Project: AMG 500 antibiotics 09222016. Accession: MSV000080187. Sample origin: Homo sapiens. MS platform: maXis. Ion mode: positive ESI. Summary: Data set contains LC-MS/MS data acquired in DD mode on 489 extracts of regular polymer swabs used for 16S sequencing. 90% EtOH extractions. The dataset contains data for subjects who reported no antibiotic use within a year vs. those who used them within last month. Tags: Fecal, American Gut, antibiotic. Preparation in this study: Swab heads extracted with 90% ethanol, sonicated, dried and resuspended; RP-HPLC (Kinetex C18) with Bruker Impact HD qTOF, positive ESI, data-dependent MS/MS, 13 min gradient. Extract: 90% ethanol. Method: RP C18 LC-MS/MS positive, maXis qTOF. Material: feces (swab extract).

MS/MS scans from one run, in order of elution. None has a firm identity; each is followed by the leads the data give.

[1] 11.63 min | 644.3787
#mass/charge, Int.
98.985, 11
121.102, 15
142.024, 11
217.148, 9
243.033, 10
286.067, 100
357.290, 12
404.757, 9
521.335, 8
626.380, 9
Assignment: Fragments with one fitting formula: 121.102 C9H13+.

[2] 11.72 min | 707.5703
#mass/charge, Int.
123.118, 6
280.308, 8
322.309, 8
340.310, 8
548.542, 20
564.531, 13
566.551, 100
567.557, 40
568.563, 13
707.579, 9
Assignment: Losses from the precursor: C2H8NO4P to 566.551. Tentative composition C38H80N2O7P+. Confidence 0.59.

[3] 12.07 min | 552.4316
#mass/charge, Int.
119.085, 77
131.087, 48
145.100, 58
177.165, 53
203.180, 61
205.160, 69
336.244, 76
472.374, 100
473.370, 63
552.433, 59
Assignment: Fragments with one fitting formula: 119.085 C9H11+.

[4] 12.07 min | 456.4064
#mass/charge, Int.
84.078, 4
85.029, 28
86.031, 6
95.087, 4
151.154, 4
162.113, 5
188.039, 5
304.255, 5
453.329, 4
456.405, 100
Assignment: Tentative composition C27H54NO4+.

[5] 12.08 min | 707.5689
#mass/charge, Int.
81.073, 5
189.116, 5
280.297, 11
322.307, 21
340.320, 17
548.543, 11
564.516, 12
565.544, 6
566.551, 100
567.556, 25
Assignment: Losses from the precursor: C2H8NO4P to 566.551. Tentative composition C38H80N2O7P+. Class: Organic phosphoric acids and derivatives. Confidence 0.59.
